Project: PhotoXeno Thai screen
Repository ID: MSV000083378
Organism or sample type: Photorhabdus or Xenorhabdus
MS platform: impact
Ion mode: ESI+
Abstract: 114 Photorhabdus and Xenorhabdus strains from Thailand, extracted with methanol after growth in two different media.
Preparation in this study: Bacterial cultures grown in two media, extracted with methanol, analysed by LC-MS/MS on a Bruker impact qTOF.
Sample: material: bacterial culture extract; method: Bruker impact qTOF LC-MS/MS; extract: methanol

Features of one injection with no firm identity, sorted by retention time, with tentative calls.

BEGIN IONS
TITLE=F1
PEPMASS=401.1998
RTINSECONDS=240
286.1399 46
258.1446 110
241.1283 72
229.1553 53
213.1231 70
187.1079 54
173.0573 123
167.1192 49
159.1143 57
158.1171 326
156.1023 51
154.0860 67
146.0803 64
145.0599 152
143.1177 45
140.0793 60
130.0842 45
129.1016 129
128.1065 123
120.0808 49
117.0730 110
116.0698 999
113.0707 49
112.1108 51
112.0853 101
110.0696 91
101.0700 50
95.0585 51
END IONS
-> Ion C17H29N4O7+, likely [M+H]+ of C17H28N4O7; structure open.
Peak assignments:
- 286.1399 C12H20N3O5+
- 213.1231 C10H17N2O3+
- 187.1079 C8H15N2O3+
- 159.1143 C12H15+
- 158.1171 C8H16NO2+
- 156.1023 C8H14NO2+
- 154.0860 C8H12NO2+
- 146.0803 C6H12NO3+
- 145.0599 C5H9N2O3+
- 143.1177 C7H15N2O+
- 140.0793 C6H10N3O+
- 128.1065 C7H14NO+
- 120.0808 C8H10N+
- 116.0698 C5H10NO2+
- 113.0707 C5H9N2O+
- 112.1108 C7H14N+
- 112.0853 C5H10N3+
- 110.0696 C5H8N3+
- 101.0700 C4H9N2O+
- 95.0585 C5H7N2+

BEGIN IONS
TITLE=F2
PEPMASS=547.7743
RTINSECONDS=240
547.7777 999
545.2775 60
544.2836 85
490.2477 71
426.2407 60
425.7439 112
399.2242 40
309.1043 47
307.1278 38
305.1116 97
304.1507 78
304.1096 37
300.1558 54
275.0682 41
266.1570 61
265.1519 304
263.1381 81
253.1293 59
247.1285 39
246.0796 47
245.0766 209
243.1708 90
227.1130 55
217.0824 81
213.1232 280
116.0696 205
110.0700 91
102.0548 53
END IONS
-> Small ions: 116.0696 C5H10NO2+, 102.0548 C4H8NO2+.

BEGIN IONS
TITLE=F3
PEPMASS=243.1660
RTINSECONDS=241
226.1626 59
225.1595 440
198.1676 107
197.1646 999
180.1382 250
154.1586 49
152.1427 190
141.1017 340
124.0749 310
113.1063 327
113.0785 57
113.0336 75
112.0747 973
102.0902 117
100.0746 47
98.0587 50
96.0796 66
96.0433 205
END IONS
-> Ion C12H23N2O3+, likely [M+H]+ of C12H22N2O3; structure open.
Peak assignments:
- 225.1595 C12H21N2O2+ (H2O lost)
- 197.1646 C11H21N2O+ (CH2O2 lost)
- 180.1382 C11H18NO+ (CH5NO2 lost)
- 154.1586 C10H20N+ (C2H3NO3 lost)
- 152.1427 C10H18N+ (C2H5NO3 lost)
- 141.1017 C7H13N2O+
- 124.0749 C7H10NO+
- 113.1063 C6H13N2+
- 113.0336 C4H5N2O2+
- 112.0747 C6H10NO+
- 102.0902 C5H12NO+
- 100.0746 C5H10NO+
- 98.0587 C5H8NO+
- 96.0796 C6H10N+
- 96.0433 C5H6NO+

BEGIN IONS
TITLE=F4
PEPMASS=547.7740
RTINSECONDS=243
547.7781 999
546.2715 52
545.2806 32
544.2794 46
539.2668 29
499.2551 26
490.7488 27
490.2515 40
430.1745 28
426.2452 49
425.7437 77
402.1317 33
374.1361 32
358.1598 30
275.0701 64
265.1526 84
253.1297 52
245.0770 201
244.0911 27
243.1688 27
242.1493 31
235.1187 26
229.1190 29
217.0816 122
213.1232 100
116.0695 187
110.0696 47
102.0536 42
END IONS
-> Small ions: 116.0695 C5H10NO2+, 102.0536 C4H8NO2+.

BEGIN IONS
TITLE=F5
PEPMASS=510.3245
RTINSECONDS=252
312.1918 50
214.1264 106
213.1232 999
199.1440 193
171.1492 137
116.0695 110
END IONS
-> Likely CC(C)C(N)C(=O)NC(C(=O)NC(C(=O)N1CCCC1C(=O)N1CCCC1C(=O)O)C(C)C)C(C)C or a close isomer (C25H43N5O6, [M+H]+).
Ranked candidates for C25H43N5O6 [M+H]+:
- CC(C)C(N)C(=O)NC(C(=O)NC(C(=O)N1CCCC1C(=O)N1CCCC1C(=O)O)C(C)C)C(C)C 0.78
- not listed 0.22
Peak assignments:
- 312.1918 C15H26N3O4+
- 213.1232 C10H17N2O3+
- 199.1440 C10H19N2O2+
- 171.1492 C9H19N2O+
- 116.0695 C5H10NO2+

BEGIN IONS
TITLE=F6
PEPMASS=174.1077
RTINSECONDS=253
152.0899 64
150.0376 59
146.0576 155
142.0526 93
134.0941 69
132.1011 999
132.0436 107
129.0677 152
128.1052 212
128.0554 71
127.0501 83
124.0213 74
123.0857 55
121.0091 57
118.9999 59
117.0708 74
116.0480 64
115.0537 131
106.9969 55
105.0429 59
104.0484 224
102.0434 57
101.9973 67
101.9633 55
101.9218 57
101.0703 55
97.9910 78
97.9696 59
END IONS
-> Not annotated.

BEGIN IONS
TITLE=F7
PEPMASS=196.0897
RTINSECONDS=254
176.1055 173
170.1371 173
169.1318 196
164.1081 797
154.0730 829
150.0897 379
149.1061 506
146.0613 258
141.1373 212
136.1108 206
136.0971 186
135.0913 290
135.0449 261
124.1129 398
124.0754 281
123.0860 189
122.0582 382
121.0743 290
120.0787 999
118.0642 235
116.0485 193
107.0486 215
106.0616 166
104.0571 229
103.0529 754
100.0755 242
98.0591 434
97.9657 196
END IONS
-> Not annotated.

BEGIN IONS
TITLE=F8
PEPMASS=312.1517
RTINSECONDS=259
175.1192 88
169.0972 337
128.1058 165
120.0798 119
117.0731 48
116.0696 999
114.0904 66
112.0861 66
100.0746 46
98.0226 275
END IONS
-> Ion C14H22N3O5+, likely [M+H]+ of C14H21N3O5; structure open.
Peak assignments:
- 169.0972 C8H13N2O2+
- 128.1058 C7H14NO+
- 120.0798 C8H10N+
- 116.0696 C5H10NO2+
- 114.0904 C6H12NO+
- 112.0861 C5H10N3+
- 100.0746 C5H10NO+
- 98.0226 C4H4NO2+

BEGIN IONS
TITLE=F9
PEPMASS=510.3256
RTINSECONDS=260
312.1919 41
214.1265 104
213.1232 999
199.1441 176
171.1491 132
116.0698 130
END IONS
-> Likely CC(C)C(N)C(=O)NC(C(=O)NC(C(=O)N1CCCC1C(=O)N1CCCC1C(=O)O)C(C)C)C(C)C or a close isomer (C25H43N5O6, [M+H]+).
Ranked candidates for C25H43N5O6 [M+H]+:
- CC(C)C(N)C(=O)NC(C(=O)NC(C(=O)N1CCCC1C(=O)N1CCCC1C(=O)O)C(C)C)C(C)C 0.78
- not listed 0.22
Peak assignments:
- 312.1919 C15H26N3O4+
- 213.1232 C10H17N2O3+
- 199.1441 C10H19N2O2+
- 171.1491 C9H19N2O+
- 116.0698 C5H10NO2+

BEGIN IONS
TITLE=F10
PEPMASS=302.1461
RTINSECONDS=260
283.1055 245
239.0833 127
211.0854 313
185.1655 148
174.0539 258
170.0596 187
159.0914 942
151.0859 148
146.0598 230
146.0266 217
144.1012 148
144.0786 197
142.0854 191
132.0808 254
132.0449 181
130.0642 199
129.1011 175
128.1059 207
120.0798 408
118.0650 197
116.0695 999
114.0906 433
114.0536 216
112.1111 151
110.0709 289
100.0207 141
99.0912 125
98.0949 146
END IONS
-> [M+H]+ of C16H19N3O3; a weak lead is trp-pro, NC(Cc1c[nH]c2ccccc12)C(=O)N1CCCC1C(=O)O or something close to it.
Ranked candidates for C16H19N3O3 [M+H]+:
- trp-pro, NC(Cc1c[nH]c2ccccc12)C(=O)N1CCCC1C(=O)O 0.43
- NC(Cc1cc2ccccc2[nH]1)C(=O)N1CCCC1C(=O)O 0.03
- not listed 0.54
Peak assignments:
- 211.0854 C13H11N2O+ (C3H9NO2 lost)
- 174.0539 C10H8NO2+
- 170.0596 C11H8NO+
- 159.0914 C10H11N2+
- 151.0859 C8H11N2O+
- 146.0598 C9H8NO+
- 144.1012 C7H14NO2+
- 144.0786 C10H10N+
- 142.0854 C7H12NO2+
- 132.0808 C9H10N+
- 132.0449 C8H6NO+
- 130.0642 C9H8N+
- 128.1059 C7H14NO+
- 120.0798 C8H10N+
- 118.0650 C8H8N+
- 116.0695 C5H10NO2+
- 114.0906 C6H12NO+
- 114.0536 C5H8NO2+
- 112.1111 C7H14N+
- 110.0709 C5H8N3+
- 99.0912 C5H11N2+
- 98.0949 C6H12N+

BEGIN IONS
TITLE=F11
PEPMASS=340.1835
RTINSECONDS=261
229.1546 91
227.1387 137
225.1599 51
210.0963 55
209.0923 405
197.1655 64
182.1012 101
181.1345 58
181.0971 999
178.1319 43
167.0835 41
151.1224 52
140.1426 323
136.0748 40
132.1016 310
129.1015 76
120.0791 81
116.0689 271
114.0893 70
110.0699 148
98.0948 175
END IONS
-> Ion C16H26N3O5+, likely [M+H]+ of C16H25N3O5; structure open. A better scan would help confirm this.
Peak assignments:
- 229.1546 C11H21N2O3+
- 227.1387 C11H19N2O3+
- 225.1599 C12H21N2O2+
- 209.0923 C10H13N2O3+
- 197.1655 C11H21N2O+
- 181.1345 C10H17N2O+
- 181.0971 C9H13N2O2+
- 178.1319 C10H16N3+
- 167.0835 C13H11+
- 151.1224 C9H15N2+
- 140.1426 C9H18N+
- 136.0748 C8H10NO+
- 132.1016 C6H14NO2+
- 120.0791 C8H10N+
- 116.0689 C5H10NO2+
- 114.0893 C6H12NO+
- 110.0699 C5H8N3+
- 98.0948 C6H12N+

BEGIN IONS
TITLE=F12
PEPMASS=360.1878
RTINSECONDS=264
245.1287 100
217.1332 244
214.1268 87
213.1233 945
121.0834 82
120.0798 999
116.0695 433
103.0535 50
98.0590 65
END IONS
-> Likely Phe-Pro-Pro, NC(Cc1ccccc1)C(=O)N1CCCC1C(=O)N1CCCC1C(=O)O or a close isomer (C19H25N3O4, [M+H]+). Likely class: Polypeptides.
Ranked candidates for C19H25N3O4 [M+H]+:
- Phe-Pro-Pro, NC(Cc1ccccc1)C(=O)N1CCCC1C(=O)N1CCCC1C(=O)O 0.76
- not listed 0.24
Peak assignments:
- 245.1287 C14H17N2O2+
- 217.1332 C13H17N2O+
- 213.1233 C10H17N2O3+
- 120.0798 C8H10N+
- 116.0695 C5H10NO2+
- 103.0535 C8H7+
- 98.0590 C5H8NO+

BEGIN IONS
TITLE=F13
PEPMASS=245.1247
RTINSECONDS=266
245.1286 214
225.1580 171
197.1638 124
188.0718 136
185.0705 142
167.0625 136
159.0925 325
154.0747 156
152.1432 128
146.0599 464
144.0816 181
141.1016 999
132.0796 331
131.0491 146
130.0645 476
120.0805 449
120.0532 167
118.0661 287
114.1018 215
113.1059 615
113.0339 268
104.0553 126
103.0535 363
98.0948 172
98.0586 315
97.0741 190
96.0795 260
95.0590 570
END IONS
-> Ion C14H17N2O2+, likely [M+H]+ of C14H16N2O2; structure open.
Peak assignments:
- 245.1286 C14H17N2O2+ (precursor)
- 185.0705 C11H9N2O+ (C3H8O lost)
- 159.0925 C10H11N2+ (C4H6O2 lost)
- 146.0599 C9H8NO+ (C5H9NO lost)
- 144.0816 C10H10N+
- 141.1016 C7H13N2O+
- 132.0796 C9H10N+
- 131.0491 C9H7O+
- 130.0645 C9H8N+
- 120.0805 C8H10N+
- 118.0661 C8H8N+
- 113.1059 C6H13N2+
- 113.0339 C4H5N2O2+
- 103.0535 C8H7+
- 98.0948 C6H12N+
- 98.0586 C5H8NO+
- 97.0741 C5H9N2+
- 96.0795 C6H10N+
- 95.0590 C5H7N2+

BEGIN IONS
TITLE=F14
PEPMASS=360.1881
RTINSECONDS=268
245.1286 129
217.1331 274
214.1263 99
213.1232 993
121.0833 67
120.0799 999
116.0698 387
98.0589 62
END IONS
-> Likely Phe-Pro-Pro, NC(Cc1ccccc1)C(=O)N1CCCC1C(=O)N1CCCC1C(=O)O or a close isomer (C19H25N3O4, [M+H]+).
Ranked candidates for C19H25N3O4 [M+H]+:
- Phe-Pro-Pro, NC(Cc1ccccc1)C(=O)N1CCCC1C(=O)N1CCCC1C(=O)O 0.76
- not listed 0.24
Peak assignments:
- 245.1286 C14H17N2O2+
- 217.1331 C13H17N2O+
- 213.1232 C10H17N2O3+
- 120.0799 C8H10N+
- 116.0698 C5H10NO2+
- 98.0589 C5H8NO+

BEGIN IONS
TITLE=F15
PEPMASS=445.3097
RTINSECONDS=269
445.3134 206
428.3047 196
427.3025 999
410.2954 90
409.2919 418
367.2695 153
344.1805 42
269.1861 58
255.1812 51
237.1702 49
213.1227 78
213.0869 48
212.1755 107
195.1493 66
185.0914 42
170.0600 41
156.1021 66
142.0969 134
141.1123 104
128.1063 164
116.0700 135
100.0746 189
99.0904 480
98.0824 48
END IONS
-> Best ion formula, uncertain: C20H41N6O5+. This ion alone may not settle the call.
Peak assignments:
- 445.3134 C20H41N6O5+ (precursor)
- 427.3025 C20H39N6O4+ (H2O lost)
- 409.2919 C20H37N6O3+ (2 H2O lost)
- 367.2695 C19H35N4O3+ (CH6N2O2 lost)
- 213.1227 C10H17N2O3+
- 212.1755 C11H22N3O+
- 195.1493 C11H19N2O+
- 185.0914 C8H13N2O3+
- 170.0600 C11H8NO+
- 156.1021 C8H14NO2+
- 142.0969 C6H12N3O+
- 141.1123 C6H13N4+
- 128.1063 C7H14NO+
- 116.0700 C5H10NO2+
- 100.0746 C5H10NO+
- 99.0904 C5H11N2+
